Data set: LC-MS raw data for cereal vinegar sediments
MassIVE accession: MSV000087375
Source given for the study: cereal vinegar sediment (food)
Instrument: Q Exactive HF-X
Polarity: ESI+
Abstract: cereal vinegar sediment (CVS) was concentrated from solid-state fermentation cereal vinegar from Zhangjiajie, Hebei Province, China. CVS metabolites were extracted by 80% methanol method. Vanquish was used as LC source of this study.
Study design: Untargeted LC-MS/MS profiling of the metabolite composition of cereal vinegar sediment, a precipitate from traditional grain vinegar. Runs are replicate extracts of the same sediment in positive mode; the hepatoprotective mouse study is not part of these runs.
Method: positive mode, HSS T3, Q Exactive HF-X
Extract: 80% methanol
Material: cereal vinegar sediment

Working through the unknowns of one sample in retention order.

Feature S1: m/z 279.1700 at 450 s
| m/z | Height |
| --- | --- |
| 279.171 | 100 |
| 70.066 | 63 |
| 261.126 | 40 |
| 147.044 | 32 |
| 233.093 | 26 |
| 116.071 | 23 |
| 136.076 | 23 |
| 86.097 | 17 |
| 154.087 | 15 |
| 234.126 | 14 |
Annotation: Tentative composition C15H23N2O3+.
Peaks: 279.171 C15H23N2O3+ precursor | 234.126 C14H18O3+• | 154.087 C8H12NO2+ | 147.044 C9H7O2+ | 136.076 C8H10NO+ | 116.071 C5H10NO2+ | 86.097 C5H12N+ | 70.066 C4H8N+

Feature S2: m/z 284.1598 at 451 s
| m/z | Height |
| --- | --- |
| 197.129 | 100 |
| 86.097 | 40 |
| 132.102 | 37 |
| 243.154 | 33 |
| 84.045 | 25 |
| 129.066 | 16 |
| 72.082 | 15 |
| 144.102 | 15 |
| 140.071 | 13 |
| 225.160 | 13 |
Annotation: Tentative composition C13H22N3O4+.
Peaks: 225.160 C12H21N2O2+ | 197.129 C10H17N2O2+ | 144.102 C7H14NO2+ | 140.071 C7H10NO2+ | 132.102 C6H14NO2+ | 129.066 C5H9N2O2+ | 86.097 C5H12N+ | 84.045 C4H6NO+ | 72.082 C4H10N+

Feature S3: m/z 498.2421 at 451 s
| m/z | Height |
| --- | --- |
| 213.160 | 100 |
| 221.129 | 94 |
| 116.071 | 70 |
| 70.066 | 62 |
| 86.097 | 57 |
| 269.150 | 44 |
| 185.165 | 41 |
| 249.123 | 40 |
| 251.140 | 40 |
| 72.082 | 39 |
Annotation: By mass alone: 116.071 C5H10NO2+, 86.097 C5H12N+, 72.082 C4H10N+, 70.066 C4H8N+.

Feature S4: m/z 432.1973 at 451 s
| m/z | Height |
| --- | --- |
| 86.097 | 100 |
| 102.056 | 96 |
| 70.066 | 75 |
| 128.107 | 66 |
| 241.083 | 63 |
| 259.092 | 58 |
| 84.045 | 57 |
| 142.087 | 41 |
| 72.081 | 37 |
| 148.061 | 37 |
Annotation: Formula candidates: C18H30N3O9+ (85% of fragment height). Under C18H30N3O9+: fragments: 241.083 C10H13N2O5+, 148.061 C5H10NO4+, 142.087 C7H12NO2+, 128.107 C7H14NO+, 102.056 C4H8NO2+, 86.097 C5H12N+, 84.045 C4H6NO+, 72.081 C4H10N+, 70.066 C4H8N+.

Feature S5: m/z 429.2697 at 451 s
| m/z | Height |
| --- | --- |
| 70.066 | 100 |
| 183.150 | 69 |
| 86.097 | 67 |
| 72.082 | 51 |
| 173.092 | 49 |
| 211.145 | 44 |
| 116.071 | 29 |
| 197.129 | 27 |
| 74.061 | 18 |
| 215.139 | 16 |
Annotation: Tentative composition C20H37N4O6+. Another ion of the same compound would help confirm this.
Peaks: 215.139 C10H19N2O3+ | 211.145 C11H19N2O2+ | 197.129 C10H17N2O2+ | 183.150 C10H19N2O+ | 173.092 C7H13N2O3+ | 116.071 C5H10NO2+ | 86.097 C5H12N+ | 74.061 C3H8NO+ | 72.082 C4H10N+ | 70.066 C4H8N+

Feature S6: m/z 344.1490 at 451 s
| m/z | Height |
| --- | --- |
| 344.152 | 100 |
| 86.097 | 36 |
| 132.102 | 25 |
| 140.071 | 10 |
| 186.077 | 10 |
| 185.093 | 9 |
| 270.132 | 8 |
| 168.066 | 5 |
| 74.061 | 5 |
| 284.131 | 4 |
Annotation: By mass alone: 168.066 C8H10NO3+, 140.071 C7H10NO2+, 132.102 C6H14NO2+, 86.097 C5H12N+, 74.061 C3H8NO+.

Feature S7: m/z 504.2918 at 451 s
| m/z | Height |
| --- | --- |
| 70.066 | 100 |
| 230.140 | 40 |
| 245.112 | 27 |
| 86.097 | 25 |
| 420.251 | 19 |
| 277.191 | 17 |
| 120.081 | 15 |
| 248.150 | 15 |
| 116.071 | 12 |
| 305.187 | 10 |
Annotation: Tentative composition C23H42N3O9+.
Peaks: 420.251 C22H34N3O5+ | 248.150 C11H22NO5+ | 230.140 C11H20NO4+ | 120.081 C8H10N+ | 116.071 C5H10NO2+ | 86.097 C5H12N+ | 70.066 C4H8N+

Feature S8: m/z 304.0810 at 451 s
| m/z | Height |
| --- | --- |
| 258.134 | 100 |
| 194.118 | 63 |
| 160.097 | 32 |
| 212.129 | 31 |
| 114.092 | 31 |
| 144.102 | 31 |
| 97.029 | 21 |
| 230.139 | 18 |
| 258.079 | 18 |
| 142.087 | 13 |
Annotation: By mass alone: 160.097 C7H14NO3+, 144.102 C7H14NO2+, 142.087 C7H12NO2+, 114.092 C6H12NO+, 97.029 C5H5O2+.

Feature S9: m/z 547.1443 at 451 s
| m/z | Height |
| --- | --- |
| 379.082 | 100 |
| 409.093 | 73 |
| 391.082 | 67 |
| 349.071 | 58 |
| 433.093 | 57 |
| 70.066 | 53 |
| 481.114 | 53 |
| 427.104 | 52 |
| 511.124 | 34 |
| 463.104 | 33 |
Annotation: By mass alone: 70.066 C4H8N+.

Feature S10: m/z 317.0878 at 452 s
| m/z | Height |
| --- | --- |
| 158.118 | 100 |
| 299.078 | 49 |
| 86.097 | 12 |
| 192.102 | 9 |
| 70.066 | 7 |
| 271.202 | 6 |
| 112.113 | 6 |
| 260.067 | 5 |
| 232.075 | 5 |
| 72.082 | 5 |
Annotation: Neutral losses: H2O to 299.078. By mass alone: 112.113 C7H14N+, 86.097 C5H12N+, 70.066 C4H8N+.

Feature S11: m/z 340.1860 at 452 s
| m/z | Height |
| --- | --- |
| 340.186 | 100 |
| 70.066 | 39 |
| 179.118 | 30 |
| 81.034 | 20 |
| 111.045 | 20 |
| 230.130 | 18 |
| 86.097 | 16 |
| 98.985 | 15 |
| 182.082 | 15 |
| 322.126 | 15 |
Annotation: By mass alone: 111.045 C6H7O2+, 86.097 C5H12N+, 81.034 C5H5O+, 70.066 C4H8N+. Formula candidates: C16H26N3O5+ (79% of fragment height).

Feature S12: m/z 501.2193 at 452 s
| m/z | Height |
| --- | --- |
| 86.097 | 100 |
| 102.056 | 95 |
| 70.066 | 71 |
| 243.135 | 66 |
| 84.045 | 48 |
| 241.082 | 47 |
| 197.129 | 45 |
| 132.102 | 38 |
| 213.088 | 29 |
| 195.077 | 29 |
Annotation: C21H33N4O10+; most likely C21H32N4O10 as [M+H]+. No structure assigned.
Peaks: 243.135 C11H19N2O4+ | 241.082 C10H13N2O5+ | 213.088 C9H13N2O4+ | 197.129 C10H17N2O2+ | 195.077 C9H11N2O3+ | 132.102 C6H14NO2+ | 102.056 C4H8NO2+ | 86.097 C5H12N+ | 84.045 C4H6NO+ | 70.066 C4H8N+

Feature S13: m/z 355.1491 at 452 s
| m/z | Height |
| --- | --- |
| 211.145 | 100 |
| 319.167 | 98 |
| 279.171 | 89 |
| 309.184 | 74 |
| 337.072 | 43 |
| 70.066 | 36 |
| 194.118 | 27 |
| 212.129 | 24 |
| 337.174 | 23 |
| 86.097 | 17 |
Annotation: By mass alone: 86.097 C5H12N+, 70.066 C4H8N+.

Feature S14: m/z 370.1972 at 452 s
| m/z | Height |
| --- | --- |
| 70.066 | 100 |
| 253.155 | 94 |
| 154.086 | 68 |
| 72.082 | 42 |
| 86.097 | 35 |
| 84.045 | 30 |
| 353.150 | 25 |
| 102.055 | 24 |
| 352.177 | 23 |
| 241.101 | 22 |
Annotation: Tentative composition C17H28N3O6+.
Peaks: 253.155 C13H21N2O3+ | 154.086 C8H12NO2+ | 102.055 C4H8NO2+ | 86.097 C5H12N+ | 84.045 C4H6NO+ | 72.082 C4H10N+ | 70.066 C4H8N+

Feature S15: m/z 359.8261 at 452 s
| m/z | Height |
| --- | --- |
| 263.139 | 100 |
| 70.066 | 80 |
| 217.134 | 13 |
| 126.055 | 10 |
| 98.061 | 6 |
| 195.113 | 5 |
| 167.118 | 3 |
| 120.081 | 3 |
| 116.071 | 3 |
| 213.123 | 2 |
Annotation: By mass alone: 126.055 C6H8NO2+, 98.061 C5H8NO+, 70.066 C4H8N+.

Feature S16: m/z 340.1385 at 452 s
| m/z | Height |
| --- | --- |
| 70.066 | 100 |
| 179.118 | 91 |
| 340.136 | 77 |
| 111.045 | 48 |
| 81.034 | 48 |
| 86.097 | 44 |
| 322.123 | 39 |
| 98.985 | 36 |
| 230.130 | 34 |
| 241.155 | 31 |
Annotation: Tentative composition C16H22NO7+.
Peaks: 111.045 C6H7O2+ | 86.097 C5H12N+ | 81.034 C5H5O+ | 70.066 C4H8N+

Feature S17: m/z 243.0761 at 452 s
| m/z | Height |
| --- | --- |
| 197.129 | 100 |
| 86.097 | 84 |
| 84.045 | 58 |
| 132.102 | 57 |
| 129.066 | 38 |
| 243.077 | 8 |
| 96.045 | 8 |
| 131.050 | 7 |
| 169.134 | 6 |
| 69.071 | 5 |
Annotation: By mass alone: 132.102 C6H14NO2+, 129.066 C5H9N2O2+, 96.045 C5H6NO+, 86.097 C5H12N+, 84.045 C4H6NO+.

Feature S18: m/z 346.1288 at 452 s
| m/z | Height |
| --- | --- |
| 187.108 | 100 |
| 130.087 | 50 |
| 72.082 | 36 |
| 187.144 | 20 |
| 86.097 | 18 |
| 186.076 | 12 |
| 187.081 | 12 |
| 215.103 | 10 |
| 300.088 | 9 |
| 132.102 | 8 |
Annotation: By mass alone: 132.102 C6H14NO2+, 130.087 C6H12NO2+, 86.097 C5H12N+, 72.082 C4H10N+.

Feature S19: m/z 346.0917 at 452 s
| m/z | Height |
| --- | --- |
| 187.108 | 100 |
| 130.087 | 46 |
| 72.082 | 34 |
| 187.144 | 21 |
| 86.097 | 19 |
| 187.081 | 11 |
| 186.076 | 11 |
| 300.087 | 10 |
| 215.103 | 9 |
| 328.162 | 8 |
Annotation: By mass alone: 130.087 C6H12NO2+, 86.097 C5H12N+, 72.082 C4H10N+.

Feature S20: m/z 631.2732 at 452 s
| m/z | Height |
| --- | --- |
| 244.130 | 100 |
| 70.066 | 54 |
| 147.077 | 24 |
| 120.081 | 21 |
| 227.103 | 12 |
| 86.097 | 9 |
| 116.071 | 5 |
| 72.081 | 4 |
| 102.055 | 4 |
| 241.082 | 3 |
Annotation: By mass alone: 147.077 C5H11N2O3+, 120.081 C8H10N+, 116.071 C5H10NO2+, 86.097 C5H12N+, 70.066 C4H8N+.

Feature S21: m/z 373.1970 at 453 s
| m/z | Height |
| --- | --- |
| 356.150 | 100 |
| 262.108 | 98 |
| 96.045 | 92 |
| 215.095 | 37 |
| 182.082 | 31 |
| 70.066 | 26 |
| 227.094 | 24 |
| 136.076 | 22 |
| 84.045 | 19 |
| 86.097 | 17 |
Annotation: Tentative composition C17H29N2O7+. Another ion of the same compound would help confirm this.
Peaks: 262.108 C14H16NO4+ | 227.094 C14H13NO2+• | 182.082 C9H12NO3+ | 136.076 C8H10NO+ | 96.045 C5H6NO+ | 86.097 C5H12N+ | 84.045 C4H6NO+ | 70.066 C4H8N+

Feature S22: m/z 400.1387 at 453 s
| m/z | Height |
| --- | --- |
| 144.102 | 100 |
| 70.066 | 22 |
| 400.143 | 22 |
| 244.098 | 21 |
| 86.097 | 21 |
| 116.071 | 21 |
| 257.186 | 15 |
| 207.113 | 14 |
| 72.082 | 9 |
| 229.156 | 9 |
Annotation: By mass alone: 144.102 C7H14NO2+, 116.071 C5H10NO2+, 86.097 C5H12N+, 72.082 C4H10N+, 70.066 C4H8N+.

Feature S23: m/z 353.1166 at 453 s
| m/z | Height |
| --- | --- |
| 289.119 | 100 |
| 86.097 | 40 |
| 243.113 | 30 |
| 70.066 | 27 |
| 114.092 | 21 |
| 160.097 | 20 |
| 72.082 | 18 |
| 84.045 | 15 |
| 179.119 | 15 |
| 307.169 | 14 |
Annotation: By mass alone: 160.097 C7H14NO3+, 114.092 C6H12NO+, 86.097 C5H12N+, 84.045 C4H6NO+, 72.082 C4H10N+, 70.066 C4H8N+. Formula candidates: C16H21N2O5S+ (78% of fragment height).

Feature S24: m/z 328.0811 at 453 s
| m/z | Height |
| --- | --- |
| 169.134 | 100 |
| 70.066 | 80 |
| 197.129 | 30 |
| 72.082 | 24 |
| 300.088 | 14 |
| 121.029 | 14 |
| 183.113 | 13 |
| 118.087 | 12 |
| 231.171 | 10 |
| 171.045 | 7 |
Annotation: Neutral losses: CO to 300.088. By mass alone: 118.087 C5H12NO2+, 72.082 C4H10N+, 70.066 C4H8N+.

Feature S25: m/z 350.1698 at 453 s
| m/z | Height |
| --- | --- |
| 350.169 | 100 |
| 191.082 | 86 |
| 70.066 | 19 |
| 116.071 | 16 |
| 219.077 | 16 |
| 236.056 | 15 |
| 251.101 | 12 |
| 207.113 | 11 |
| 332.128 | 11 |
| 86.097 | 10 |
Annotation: By mass alone: 116.071 C5H10NO2+, 86.097 C5H12N+, 70.066 C4H8N+. Formula candidates: C17H24N3O5+ (72% of fragment height).

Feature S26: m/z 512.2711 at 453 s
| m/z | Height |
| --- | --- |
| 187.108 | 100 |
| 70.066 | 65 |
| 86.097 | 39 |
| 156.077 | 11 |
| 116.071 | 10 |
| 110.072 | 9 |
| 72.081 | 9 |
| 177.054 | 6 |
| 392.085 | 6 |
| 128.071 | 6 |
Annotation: By mass alone: 156.077 C6H10N3O2+, 128.071 C6H10NO2+, 116.071 C5H10NO2+, 110.072 C5H8N3+, 86.097 C5H12N+, 72.081 C4H10N+, 70.066 C4H8N+. Formula candidates: C23H38N5O8+ (83% of fragment height).

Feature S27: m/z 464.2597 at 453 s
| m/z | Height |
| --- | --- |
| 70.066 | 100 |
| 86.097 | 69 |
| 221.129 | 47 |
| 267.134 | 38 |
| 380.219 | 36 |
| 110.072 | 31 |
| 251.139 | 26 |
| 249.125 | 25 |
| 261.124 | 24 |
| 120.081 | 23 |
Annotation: By mass alone: 120.081 C8H10N+, 110.072 C5H8N3+, 86.097 C5H12N+, 70.066 C4H8N+.

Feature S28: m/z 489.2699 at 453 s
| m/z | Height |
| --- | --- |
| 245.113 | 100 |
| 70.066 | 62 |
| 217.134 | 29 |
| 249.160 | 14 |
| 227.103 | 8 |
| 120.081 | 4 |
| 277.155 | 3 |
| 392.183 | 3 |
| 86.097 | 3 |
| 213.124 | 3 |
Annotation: Tentative composition C25H37N4O6+. This spectrum alone may not be enough to confirm it.
Ranked candidates for C25H36N4O6 [M+H]+: CC(C)CC(N)C(=O)N1CCCC1C(=O)NC(Cc1ccc(O)cc1)C(=O)N1CCCC1C(=O)O 20% | CCC(C)C(N)C(=O)N1CCCC1C(=O)NC(Cc1ccc(O)cc1)C(=O)N1CCCC1C(=O)O (in silico) 3% | other 77%
Peaks: 249.160 C14H21N2O2+ | 227.103 C10H15N2O4+ | 217.134 C13H17N2O+ | 70.066 C4H8N+

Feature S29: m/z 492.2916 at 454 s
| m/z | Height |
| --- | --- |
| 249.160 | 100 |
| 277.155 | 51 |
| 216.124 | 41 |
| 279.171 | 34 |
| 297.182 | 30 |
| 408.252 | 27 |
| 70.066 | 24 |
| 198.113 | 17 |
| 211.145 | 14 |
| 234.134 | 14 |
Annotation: Tentative composition C22H42N3O9+.
Peaks: 408.252 C21H34N3O5+ | 297.182 C15H25N2O4+ | 249.160 C14H21N2O2+ | 234.134 C10H20NO5+ | 216.124 C10H18NO4+ | 211.145 C11H19N2O2+ | 198.113 C10H16NO3+ | 70.066 C4H8N+

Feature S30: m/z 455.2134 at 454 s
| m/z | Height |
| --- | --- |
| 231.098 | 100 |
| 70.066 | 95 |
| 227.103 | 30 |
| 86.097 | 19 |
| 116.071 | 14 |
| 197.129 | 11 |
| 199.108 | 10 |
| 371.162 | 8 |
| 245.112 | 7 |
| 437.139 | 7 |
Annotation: Tentative composition C20H31N4O8+. This spectrum alone may not be enough to confirm it.
Ranked candidates for C20H30N4O8 [M+H]+: CC(C)C(NC(=O)C1CCCN1C(=O)C(CCC(=O)O)NC(=O)C1CCC(=O)N1)C(=O)O (in silico) 14% | other 86%
Peaks: 231.098 C9H15N2O5+ | 227.103 C10H15N2O4+ | 199.108 C9H15N2O3+ | 197.129 C10H17N2O2+ | 116.071 C5H10NO2+ | 86.097 C5H12N+ | 70.066 C4H8N+
